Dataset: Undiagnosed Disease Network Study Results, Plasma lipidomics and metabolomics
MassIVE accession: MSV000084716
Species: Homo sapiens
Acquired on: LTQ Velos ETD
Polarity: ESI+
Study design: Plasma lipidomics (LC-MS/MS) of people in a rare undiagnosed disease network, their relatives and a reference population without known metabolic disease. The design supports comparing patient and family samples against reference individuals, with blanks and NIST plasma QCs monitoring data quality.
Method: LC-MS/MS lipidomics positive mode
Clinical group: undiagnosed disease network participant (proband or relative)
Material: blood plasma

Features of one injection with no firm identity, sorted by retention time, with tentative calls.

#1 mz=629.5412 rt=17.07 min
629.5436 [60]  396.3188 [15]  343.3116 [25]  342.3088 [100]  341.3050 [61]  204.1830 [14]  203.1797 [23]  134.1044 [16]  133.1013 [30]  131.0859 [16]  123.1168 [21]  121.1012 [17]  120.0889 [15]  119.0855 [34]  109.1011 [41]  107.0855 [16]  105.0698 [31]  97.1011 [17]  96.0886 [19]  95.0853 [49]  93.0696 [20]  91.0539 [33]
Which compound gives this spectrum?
Tentative composition C41H71O4+. What was isolated is the M+2 isotope of that ion. (p = 0.88)

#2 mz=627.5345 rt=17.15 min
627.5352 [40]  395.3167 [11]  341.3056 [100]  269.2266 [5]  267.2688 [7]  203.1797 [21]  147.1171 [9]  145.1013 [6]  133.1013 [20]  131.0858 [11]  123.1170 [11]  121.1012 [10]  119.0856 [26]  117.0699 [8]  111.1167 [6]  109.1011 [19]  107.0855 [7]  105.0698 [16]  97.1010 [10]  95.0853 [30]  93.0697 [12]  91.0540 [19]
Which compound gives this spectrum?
Tentative composition C41H71O4+.

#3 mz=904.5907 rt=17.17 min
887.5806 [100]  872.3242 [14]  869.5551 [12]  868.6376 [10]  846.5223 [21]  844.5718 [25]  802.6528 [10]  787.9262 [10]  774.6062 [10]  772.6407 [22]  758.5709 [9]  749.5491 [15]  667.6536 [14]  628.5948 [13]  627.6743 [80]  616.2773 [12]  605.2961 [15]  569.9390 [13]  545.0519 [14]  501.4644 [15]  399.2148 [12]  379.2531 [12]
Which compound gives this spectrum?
Tentative composition C47H87NO13P+.

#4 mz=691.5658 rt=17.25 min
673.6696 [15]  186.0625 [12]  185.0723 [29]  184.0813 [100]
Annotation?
Reads as inorganic or metal-containing ion. A better scan would help confirm this. (p = 0.78)

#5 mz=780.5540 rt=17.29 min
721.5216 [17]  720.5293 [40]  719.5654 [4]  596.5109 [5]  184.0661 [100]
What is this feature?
Tentative composition C44H79NO8P+. A better scan would help confirm this.

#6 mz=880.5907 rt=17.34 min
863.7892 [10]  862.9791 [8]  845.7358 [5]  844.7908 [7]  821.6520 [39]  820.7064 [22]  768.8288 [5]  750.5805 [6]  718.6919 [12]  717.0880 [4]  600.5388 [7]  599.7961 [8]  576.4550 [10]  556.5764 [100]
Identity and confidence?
Tentative composition C45H87NO13P+. A better scan would help confirm this.

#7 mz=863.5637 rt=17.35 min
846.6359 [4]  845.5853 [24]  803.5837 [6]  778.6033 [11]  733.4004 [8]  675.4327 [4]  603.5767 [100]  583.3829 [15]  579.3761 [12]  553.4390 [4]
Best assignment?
Tentative composition C45H84O13P+. A better scan would help confirm this.

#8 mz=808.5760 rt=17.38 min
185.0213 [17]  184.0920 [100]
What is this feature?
Tentative composition C46H81NO8P+. What was isolated is the M+2 isotope of that ion.

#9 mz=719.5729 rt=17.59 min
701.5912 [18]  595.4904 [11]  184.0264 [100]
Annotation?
Tentative composition C39H80N2O7P+. A better scan would help confirm this.

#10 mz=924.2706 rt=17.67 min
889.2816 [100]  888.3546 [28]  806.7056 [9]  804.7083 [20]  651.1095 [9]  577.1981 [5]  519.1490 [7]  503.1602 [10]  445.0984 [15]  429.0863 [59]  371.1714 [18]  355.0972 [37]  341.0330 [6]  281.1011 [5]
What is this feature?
Reads as siloxane background ion. A better scan would help confirm this. (p = 0.93)

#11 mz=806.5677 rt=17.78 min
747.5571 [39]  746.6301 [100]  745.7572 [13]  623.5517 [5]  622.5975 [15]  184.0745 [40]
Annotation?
Tentative composition C46H81NO8P+. A better scan would help confirm this. Much of the strong signal is not assigned to this ion.

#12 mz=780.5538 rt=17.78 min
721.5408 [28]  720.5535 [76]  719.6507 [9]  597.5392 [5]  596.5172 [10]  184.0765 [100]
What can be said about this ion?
C44H79NO8P+; most likely C44H78NO8P as [M+H]+. No structure assigned. (p = 0.85)

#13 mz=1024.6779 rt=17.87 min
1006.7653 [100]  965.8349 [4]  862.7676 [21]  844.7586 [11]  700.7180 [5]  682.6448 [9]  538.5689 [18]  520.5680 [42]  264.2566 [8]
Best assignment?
Tentative composition C52H98NO18+. A better scan would help confirm this. Much of the strong signal is not assigned to this ion.

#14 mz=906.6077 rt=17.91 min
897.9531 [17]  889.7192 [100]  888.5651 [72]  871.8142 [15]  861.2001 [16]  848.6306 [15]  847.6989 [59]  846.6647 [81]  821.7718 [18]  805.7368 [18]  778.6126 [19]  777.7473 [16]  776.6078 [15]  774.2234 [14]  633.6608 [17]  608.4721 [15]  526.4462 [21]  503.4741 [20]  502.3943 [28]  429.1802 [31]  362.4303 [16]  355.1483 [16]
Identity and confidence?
Tentative composition C47H89NO13P+. Another ion of the same compound would help confirm this.

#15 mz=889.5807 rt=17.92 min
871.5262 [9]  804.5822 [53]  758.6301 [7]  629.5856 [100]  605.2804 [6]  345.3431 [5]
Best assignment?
Likely the lipid PI 38:3 (C47H85O13P, [M+H]+). A better scan would help confirm this. (p = 0.75)

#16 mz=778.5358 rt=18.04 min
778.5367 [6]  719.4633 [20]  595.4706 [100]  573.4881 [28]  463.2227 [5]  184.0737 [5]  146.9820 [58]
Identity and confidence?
Tentative composition C42H78NNaO8P+. Class: Glycerophospholipids. (p = 0.51)

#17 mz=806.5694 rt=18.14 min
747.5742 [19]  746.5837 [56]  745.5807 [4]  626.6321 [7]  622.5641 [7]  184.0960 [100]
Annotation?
C46H81NO8P+; most likely C46H80NO8P as [M+H]+. No structure assigned. (p = 0.88)

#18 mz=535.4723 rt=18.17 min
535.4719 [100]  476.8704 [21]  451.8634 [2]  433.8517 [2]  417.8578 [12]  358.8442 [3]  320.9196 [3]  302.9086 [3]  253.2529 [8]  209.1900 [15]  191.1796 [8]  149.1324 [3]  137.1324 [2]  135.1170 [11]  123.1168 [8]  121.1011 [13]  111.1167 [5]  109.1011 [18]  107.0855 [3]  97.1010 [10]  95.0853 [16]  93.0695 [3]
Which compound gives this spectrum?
Tentative composition C34H63O4+. A better scan would help confirm this. (p = 0.75)

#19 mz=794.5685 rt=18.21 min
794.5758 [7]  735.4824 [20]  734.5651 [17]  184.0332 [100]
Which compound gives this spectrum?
Tentative composition C45H81NO8P+.

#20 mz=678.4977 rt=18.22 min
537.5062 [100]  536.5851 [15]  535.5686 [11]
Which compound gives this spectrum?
Reads as inorganic or metal-containing ion. A better scan would help confirm this. (p = 0.65)

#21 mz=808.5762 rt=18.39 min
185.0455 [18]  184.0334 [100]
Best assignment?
Tentative composition C46H81NO8P+. What was isolated is the M+2 isotope of that ion.

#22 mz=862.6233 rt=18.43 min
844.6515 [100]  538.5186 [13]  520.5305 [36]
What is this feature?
The ion is C46H88NO13+. A better scan would help confirm this. Much of the strong signal is not assigned to this ion.
